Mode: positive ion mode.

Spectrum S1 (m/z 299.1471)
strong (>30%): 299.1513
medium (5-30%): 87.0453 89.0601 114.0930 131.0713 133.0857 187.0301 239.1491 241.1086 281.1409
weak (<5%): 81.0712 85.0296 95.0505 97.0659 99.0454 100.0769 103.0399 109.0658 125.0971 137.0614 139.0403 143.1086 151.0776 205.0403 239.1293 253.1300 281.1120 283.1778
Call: Small ions: 89.0601 C4H9O2+. Often a marker: 89.0601 (polyethylene glycol unit); isomers are possible. Elutes at 1.0 min.

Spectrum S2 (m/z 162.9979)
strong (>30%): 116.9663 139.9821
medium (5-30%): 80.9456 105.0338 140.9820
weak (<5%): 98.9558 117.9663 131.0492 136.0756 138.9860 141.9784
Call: Likely inorganic or metal-containing ion. Elutes at 1.0 min.

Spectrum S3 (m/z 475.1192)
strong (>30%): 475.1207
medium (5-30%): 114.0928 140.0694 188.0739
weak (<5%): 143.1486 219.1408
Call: Ion formula C21H24NaO11+; adduct and structure open. Another ion of the same compound would help confirm this. Elutes at 1.0 min.

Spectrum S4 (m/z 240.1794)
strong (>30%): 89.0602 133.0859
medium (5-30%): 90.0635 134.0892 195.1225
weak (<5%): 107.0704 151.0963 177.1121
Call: [M+NH4]+ of C10H22O5, probably 3,6,9,12-Tetraoxatetradecan-1-ol, CCOCCOCCOCCOCCO. Likely class: Organooxygen compounds. Elutes at 1.0 min.
Candidates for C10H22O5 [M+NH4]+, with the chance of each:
3,6,9,12-Tetraoxatetradecan-1-ol, CCOCCOCCOCCOCCO, p=0.75
not listed, p=0.25
Fragment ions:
89.0602: C4H9O2+ (C6H17NO3 lost)
177.1121: C8H17O4+ (C2H9NO lost)
195.1225: C8H19O5+ (C2H7N lost)

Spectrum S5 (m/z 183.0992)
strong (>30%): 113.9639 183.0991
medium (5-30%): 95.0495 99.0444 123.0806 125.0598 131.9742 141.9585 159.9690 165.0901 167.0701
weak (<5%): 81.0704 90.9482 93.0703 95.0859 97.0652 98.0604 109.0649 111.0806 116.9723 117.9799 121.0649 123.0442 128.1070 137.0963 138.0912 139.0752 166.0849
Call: Ion formula C6H11N6O+; adduct and structure open. Elutes at 1.1 min.

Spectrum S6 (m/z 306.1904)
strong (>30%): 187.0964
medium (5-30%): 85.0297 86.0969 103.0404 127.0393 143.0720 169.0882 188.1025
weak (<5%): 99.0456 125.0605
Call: Formula candidates: C14H28NO6+ (score 0.48, explains 46%). Small ions: 86.0969 C5H12N+. Often a marker: 86.0969 (leucine or isoleucine immonium); isomers are possible. Elutes at 1.1 min.

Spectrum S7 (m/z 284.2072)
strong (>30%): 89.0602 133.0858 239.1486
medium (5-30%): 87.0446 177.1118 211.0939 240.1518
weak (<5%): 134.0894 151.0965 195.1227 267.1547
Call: [M+NH4]+ of C12H26O6; best candidate, uncertain: 3,6,9,12,15-Pentaoxaheptadecan-1-ol, CCOCCOCCOCCOCCOCCO. Elutes at 1.1 min.
Candidates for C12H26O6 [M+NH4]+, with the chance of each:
3,6,9,12,15-Pentaoxaheptadecan-1-ol, CCOCCOCCOCCOCCOCCO, p=0.54
not listed, p=0.46
Fragment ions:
87.0446: C4H7O2+ (C8H23NO4 lost)
89.0602: C4H9O2+ (C8H21NO4 lost)
151.0965: C6H15O4+ (C6H15NO2 lost)
195.1227: C8H19O5+ (C4H11NO lost)
239.1486: C10H23O6+ (C2H7N lost)

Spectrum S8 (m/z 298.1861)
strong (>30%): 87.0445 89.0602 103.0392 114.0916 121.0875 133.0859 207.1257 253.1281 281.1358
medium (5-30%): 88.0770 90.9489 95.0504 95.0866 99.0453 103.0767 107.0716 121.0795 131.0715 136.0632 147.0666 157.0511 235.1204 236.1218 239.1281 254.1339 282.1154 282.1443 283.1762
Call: Best ion formula, uncertain: C12H28NO7+. Elutes at 1.1 min.
Fragment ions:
87.0445: C4H7O2+
89.0602: C4H9O2+
95.0866: C7H11+
103.0392: C4H7O3+ (C8H21NO4 lost)
207.1257: C12H17NO2+•
253.1281: C10H21O7+ (C2H7N lost)

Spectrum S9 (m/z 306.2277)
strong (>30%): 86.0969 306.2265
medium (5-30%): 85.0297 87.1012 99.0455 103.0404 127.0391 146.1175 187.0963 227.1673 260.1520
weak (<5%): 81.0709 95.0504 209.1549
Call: Best ion formula, uncertain: C15H32NO5+. The call may need more than this one scan. Elutes at 1.2 min.
Fragment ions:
127.0391: C6H7O3+ (C9H25NO2 lost)
209.1549: C13H21O2+ (C2H11NO3 lost)
306.2265: C15H32NO5+ precursor

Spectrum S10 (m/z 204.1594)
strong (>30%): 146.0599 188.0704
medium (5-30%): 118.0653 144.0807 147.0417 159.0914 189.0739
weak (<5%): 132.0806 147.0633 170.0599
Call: Best ion formula, uncertain: C10H22NO3+. A better scan would help confirm this. Much of the strong signal is not assigned to this ion. Elutes at 1.2 min.

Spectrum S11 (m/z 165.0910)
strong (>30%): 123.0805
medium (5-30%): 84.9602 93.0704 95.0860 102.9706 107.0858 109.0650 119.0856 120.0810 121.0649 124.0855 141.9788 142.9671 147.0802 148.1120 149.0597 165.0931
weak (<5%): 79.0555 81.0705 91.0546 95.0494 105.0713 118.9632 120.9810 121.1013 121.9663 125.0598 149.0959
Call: C10H13O2+; most likely C10H12O2 as [M+H]+. No structure assigned. Elutes at 1.2 min.
Fragment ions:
91.0546: C7H7+ (C3H6O2 lost)
93.0704: C7H9+ (C3H4O2 lost)
95.0860: C7H11+ (C3H2O2 lost)
107.0858: C8H11+ (C2H2O2 lost)
109.0650: C7H9O+ (C3H4O lost)
119.0856: C9H11+ (CH2O2 lost)
121.0649: C8H9O+ (C2H4O lost)
123.0805: C8H11O+ (C2H2O lost)
147.0802: C10H11O+ (H2O lost)
149.0597: C9H9O2+ (CH4 lost)
165.0931: C10H13O2+ precursor

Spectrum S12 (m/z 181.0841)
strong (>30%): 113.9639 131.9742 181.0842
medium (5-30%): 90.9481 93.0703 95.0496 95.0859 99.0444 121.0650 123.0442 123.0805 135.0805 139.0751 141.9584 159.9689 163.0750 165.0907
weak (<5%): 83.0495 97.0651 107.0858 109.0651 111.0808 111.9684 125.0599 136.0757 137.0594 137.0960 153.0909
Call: Best ion formula, uncertain: C8H14NaO3+. Another ion of the same compound would help confirm this. Elutes at 1.2 min.

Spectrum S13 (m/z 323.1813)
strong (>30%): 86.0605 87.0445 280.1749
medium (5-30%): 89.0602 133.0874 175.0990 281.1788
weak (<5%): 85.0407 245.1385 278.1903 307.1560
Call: Formula candidates: C13H27N2O7+ (score 0.51, explains 59%). Assuming C13H27N2O7+: assigned ions: 280.1749 C12H26NO6+, 89.0602 C4H9O2+, 87.0445 C4H7O2+, 86.0605 C4H8NO+. Mass differences fit HNCO to 280.1749. Elutes at 1.2 min.

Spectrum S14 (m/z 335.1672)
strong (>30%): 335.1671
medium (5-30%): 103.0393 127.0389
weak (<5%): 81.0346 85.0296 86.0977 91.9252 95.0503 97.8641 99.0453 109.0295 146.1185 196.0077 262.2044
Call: Small ions: 127.0389 C6H7O3+, 103.0393 C4H7O3+. Elutes at 1.2 min.

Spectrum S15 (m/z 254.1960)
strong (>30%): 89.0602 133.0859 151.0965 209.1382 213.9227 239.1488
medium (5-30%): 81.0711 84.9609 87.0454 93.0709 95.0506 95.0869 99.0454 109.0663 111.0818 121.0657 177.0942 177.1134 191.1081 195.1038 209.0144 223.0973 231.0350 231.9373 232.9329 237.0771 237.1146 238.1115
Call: C11H28NO5+; most likely C11H24O5 as [M+NH4]+. No structure assigned. Elutes at 1.3 min.

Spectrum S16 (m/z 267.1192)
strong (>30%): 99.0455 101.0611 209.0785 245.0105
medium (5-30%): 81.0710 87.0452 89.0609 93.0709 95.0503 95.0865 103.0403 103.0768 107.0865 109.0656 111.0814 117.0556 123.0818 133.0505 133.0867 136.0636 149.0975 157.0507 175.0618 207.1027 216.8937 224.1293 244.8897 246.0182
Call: Small ions: 109.0656 C7H9O+. Elutes at 1.3 min.

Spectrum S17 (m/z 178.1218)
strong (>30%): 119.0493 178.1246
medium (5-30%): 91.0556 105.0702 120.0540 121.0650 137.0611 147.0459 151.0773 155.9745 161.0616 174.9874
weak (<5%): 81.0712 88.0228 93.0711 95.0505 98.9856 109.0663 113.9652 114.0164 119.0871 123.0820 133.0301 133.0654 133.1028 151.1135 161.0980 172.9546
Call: Mass differences fit C3H9N to 119.0493. Small ions: 121.0650 C8H9O+, 105.0702 C8H9+. Elutes at 1.3 min.

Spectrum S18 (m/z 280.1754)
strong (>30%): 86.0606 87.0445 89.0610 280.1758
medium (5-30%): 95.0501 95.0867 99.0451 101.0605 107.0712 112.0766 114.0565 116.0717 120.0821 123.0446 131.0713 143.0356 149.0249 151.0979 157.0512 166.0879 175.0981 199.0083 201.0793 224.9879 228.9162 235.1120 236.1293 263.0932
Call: Best ion formula, uncertain: C12H26NO6+. Another ion of the same compound would help confirm this. Elutes at 1.3 min.
Fragment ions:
86.0606: C4H8NO+ (C8H18O5 lost)
87.0445: C4H7O2+ (C8H19NO4 lost)
95.0501: C6H7O+ (C6H19NO5 lost)
99.0451: C5H7O2+ (C7H19NO4 lost)
101.0605: C5H9O2+ (C7H17NO4 lost)
107.0712: C4H11O3+ (C8H15NO3 lost)
112.0766: C6H10NO+ (C6H16O5 lost)
116.0717: C5H10NO2+ (C7H16O4 lost)
123.0446: C7H7O2+ (C5H19NO4 lost)
131.0713: C6H11O3+ (C6H15NO3 lost)
280.1758: C12H26NO6+ precursor

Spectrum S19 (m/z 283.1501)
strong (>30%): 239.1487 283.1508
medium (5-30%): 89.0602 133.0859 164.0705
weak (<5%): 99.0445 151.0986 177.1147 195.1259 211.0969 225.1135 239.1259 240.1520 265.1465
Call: Best ion formula, uncertain: C13H24NaO5+. A better scan would help confirm this. Elutes at 1.3 min.

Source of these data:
Listed for the study as a whole: Homo sapiens, environmental samples
Instrument: Orbitrap (Q-Exactive)
Study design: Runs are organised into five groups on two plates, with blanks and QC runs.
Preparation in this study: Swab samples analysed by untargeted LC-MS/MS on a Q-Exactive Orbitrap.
Material: swab
